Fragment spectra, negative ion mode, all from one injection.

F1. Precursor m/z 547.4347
114.0400	35
168.9501	32
253.2163	80	C16H29O2-
255.2313	57	C16H31O2-
267.1954	43	C16H27O3-
279.2321	28	C18H31O2-
281.2476	100	C18H33O2-
293.2111	36	C18H29O3-
295.2262	71	C18H31O3-
370.1124	36
Interpretation: Ion formula probably C34H59O5-. RT 4.0 min. CE 35.

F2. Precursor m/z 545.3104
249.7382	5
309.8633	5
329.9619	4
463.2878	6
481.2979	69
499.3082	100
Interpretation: Ranked ion formulas (unconfirmed): C31H45O8- 0.48. RT 1.5 min. CE 35.

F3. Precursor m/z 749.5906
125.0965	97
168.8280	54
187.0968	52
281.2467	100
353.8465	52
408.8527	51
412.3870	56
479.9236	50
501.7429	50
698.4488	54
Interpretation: The ion is C45H81O8-. A better scan would help confirm this. Much of the strong signal is not assigned to this ion. RT 7.9 min. CE 35.

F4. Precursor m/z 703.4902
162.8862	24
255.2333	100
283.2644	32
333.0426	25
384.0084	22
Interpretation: Ranked ion formulas (unconfirmed): C34H71O14- 0.19. RT 3.4 min. CE 35.

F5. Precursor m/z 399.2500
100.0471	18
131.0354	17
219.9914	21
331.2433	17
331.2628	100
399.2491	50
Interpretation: Ranked ion formulas (unconfirmed): C25H35O4- 0.21. RT 2.8 min. CE 35.

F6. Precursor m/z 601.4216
211.1332	8	C12H19O3-
253.2161	52	C16H29O2-
269.2473	8	C17H33O2-
293.2102	9	C18H29O3-
311.2214	83	C18H31O4-
565.4455	100	C34H61O6- (loss of HCl)
Interpretation: Ion formula probably C34H62ClO6-. (p = 0.54). RT 3.0 min. CE 35.

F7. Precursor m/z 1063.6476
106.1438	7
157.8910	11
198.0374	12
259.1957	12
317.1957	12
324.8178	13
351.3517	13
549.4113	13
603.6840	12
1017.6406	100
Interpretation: Precursor loses CH2O2 to 1017.6406. RT 4.9 min. CE 35.

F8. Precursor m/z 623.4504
171.1015	8	C9H15O3-
291.1981	28	C18H27O3-
293.2108	73	C18H29O3-
295.2260	10	C18H31O3-
297.2421	7	C18H33O3-
311.1671	44
311.2212	42	C18H31O4-
325.1827	100
326.1865	14
623.4508	51	C36H63O8- precursor
Interpretation: Ion formula probably C36H63O8-. A better scan would help confirm this. (p = 0.82). RT 1.9 min. CE 35.

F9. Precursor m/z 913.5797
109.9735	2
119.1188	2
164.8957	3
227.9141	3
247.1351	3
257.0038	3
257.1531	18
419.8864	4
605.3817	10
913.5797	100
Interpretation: Not annotated. RT 3.6 min. CE 35.

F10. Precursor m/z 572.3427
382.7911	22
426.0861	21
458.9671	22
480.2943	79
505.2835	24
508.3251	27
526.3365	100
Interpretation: Ranked ion formulas (unconfirmed): C29H50NO10- 0.66. Assuming C29H50NO10-: peaks explained: 526.3365 C28H48NO8-, 508.3251 C28H46NO7-, 505.2835 C28H41O8-, 480.2943 C26H42NO7-. Precursor loses CH2O2 to 526.3365, CH2O2 + H2O to 508.3251. RT 1.5 min. CE 35.

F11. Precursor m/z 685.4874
155.1068	21	C9H15O2-
174.9547	25
209.1171	22	C12H17O3-
255.2312	100	C16H31O2-
406.3412	31
413.2197	44	C21H33O8-
424.3516	26
481.2073	16
507.3165	19	C25H47O10-
649.4882	88
Interpretation: Ion formula probably C38H69O10-. Another ion of the same compound would help confirm this. (p = 0.59). RT 3.4 min. CE 35.

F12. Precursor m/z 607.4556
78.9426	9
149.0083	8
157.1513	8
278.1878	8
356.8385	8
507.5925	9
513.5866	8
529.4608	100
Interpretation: Ranked ion formulas (unconfirmed): C36H63O7- 0.37. RT 7.9 min. CE 35.

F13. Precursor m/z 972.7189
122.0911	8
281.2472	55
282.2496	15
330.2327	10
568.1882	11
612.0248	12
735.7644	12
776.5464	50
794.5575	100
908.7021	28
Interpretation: Ion formula probably C58H99O11-. RT 8.8 min. CE 35.

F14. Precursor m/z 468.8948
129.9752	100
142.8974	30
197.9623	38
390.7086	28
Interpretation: Likely inorganic or metal-containing ion. (p = 0.65). RT 1.0 min. CE 35.

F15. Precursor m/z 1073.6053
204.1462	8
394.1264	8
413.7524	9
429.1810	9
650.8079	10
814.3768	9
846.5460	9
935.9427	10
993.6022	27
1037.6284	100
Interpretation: Precursor loses HCl to 1037.6284. RT 3.9 min. CE 35.

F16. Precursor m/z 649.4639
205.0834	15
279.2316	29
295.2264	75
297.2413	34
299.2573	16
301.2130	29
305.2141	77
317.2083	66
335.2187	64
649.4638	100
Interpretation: Ranked ion formulas (unconfirmed): C33H65N2O10- 0.18. RT 2.0 min. CE 35.

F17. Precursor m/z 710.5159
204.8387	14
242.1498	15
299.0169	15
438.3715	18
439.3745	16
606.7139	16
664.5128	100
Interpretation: Ranked ion formulas (unconfirmed): C40H72NO9- 0.30. Precursor loses CH2O2 to 664.5128. RT 3.6 min. CE 35.

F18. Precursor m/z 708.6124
113.8612	5
114.1001	5
115.9112	5
201.1556	5
388.3590	12	C26H46NO-
452.1326	5
508.2228	5
614.5873	6	C41H76NO2- (loss of C2H6O4)
632.2476	6
662.6124	100	C42H80NO4- (loss of CH2O2)
Interpretation: A weak lead: Cer 42:2;O3, C42H81NO4, [M+HCOO]-. A better scan would help confirm this. (p = 0.67). RT 6.8 min. CE 35.

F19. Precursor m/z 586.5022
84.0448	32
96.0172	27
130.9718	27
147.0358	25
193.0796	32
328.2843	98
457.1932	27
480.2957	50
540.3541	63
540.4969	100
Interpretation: Ion formula probably C34H68NO6-. Much of the strong signal is not assigned to this ion. RT 6.4 min. CE 35.

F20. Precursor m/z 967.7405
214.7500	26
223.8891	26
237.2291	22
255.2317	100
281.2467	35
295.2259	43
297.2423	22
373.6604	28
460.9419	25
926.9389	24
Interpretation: Ion formula probably C63H99O7-. Another ion of the same compound would help confirm this. Much of the strong signal is not assigned to this ion. RT 8.7 min. CE 35.

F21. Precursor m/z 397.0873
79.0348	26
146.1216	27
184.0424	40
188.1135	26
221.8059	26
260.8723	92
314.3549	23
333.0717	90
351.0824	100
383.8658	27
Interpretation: Likely metal adduct ion. (p = 0.51). RT 1.5 min. CE 35.

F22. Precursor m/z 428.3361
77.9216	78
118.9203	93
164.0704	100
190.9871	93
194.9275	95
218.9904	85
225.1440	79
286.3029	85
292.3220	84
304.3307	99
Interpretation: Ion formula probably C24H46NO5-. Another ion of the same compound would help confirm this. Much of the strong signal is not assigned to this ion. RT 2.4 min. CE 35.

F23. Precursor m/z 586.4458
103.9048	6
286.1797	18	C18H24NO2-
304.1904	100	C18H26NO3-
361.7158	5
440.7938	5
480.2965	20
540.3530	11
567.4310	5
586.4375	6
Interpretation: Ion C36H60NO5-, likely [M-H]- of C36H61NO5; structure open. (p = 0.82). RT 3.3 min. CE 35.

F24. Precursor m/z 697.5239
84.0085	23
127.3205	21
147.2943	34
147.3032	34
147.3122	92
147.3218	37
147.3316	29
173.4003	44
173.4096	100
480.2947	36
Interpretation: Ion formula probably C40H73O9-. Another ion of the same compound would help confirm this. Much of the strong signal is not assigned to this ion. RT 6.2 min. CE 35.

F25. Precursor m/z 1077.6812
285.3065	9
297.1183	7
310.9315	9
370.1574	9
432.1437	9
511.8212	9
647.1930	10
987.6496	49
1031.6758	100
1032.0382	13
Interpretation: Precursor loses CH2O2 to 1031.6758. RT 5.0 min. CE 35.

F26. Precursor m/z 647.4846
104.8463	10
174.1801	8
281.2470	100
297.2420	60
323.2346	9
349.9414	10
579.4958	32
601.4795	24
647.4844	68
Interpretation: Ranked ion formulas (unconfirmed): C39H67O7- 0.41; C34H67N2O9- 0.29. Precursor loses CH2O2 to 601.4795. RT 5.3 min. CE 35.

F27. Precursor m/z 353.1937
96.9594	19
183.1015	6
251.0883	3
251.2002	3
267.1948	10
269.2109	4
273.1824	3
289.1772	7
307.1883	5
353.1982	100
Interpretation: Precursor loses CH2O2 + H2O to 289.1772, C3H2O3 to 267.1948. The spectrum may be mixed. RT 1.8 min. CE 35.

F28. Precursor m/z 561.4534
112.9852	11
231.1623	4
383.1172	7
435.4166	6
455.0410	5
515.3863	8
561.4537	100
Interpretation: Ion formula probably C35H61O5-. Another ion of the same compound would help confirm this. RT 5.5 min. CE 35.

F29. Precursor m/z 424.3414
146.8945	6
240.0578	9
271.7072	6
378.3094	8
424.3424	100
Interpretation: Ion formula probably C25H46NO4-. A better scan would help confirm this. RT 2.4 min. CE 35.

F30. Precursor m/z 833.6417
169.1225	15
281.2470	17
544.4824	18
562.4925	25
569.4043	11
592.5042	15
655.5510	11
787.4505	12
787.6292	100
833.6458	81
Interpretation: Ion formula probably C50H89O9-. A better scan would help confirm this. RT 7.3 min. CE 35.

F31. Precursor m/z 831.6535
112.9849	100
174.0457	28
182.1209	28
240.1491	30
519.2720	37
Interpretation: Ion formula probably C46H90N2O8P-. The selected precursor is its M+2 isotope peak. RT 8.2 min. CE 35.

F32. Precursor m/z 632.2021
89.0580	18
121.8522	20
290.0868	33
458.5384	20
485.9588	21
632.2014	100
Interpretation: [M-H]- of C23H39NO19; a weak lead is Glycan 3'-Sialyllactose, CC(=O)NC1C(O)CC(OC2C(O)C(CO)OC(OC3C(CO)OC(O)C(O)C3O)C2O)(C(=O)O)OC1C(O)C(O)CO or something close to it. RT 1.5 min. CE 35.

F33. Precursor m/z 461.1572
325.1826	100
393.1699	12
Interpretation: Ranked ion formulas (unconfirmed): C23H29N2O4S2- 0.16. RT 1.9 min. CE 35.

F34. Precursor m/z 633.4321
149.0965	52	C10H13O-
255.8840	13
255.9906	12
260.2769	13
281.2468	13
311.2002	100
371.2433	20
392.3809	13
567.4594	16
589.4350	26
Interpretation: Ion formula probably C35H62NaO8-. Another ion of the same compound would help confirm this. (p = 0.67). RT 3.1 min. CE 35.

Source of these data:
Mass spectrometer: Obitrap ID-X Tribrid
Study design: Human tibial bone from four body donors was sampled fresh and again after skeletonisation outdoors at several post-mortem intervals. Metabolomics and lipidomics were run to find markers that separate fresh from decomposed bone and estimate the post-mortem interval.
Sample metadata: run type: pooled QC; method: HILIC, negative ESI, metabolomics; material: Bone
Dataset: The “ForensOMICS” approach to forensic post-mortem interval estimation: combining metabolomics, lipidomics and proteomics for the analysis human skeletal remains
